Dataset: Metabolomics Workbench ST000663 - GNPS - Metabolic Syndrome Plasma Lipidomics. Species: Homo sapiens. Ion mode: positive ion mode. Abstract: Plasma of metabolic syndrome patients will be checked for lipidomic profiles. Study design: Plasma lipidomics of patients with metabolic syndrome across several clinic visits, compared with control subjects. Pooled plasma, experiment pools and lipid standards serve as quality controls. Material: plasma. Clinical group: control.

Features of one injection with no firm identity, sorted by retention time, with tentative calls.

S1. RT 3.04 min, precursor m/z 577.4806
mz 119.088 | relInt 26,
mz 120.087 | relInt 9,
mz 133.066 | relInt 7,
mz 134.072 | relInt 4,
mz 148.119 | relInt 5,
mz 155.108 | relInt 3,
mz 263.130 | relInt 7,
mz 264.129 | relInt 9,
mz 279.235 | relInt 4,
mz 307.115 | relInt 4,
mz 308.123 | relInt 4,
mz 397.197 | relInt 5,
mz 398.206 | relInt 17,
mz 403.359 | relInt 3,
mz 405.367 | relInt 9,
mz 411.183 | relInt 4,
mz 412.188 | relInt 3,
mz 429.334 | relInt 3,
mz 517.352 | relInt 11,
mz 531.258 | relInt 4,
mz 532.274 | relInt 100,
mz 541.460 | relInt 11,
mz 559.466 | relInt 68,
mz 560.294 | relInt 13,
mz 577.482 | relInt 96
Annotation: Best ion formula, uncertain: C36H65O5+. This scan alone may not settle the call.

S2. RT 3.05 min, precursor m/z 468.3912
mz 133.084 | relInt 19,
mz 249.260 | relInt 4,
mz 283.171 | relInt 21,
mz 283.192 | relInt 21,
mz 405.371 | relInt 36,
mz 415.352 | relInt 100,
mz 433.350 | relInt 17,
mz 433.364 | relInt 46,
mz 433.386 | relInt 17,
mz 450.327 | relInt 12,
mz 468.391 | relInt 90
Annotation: Best ion formula, uncertain: C24H54NO7+. This scan alone may not settle the call.

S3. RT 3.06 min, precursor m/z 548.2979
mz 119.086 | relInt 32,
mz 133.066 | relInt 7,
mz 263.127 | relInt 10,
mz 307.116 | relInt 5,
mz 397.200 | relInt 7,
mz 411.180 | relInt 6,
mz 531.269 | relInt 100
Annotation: Likely formula C33H38O6 ([M+NH4]+, ion C33H42NO6+).
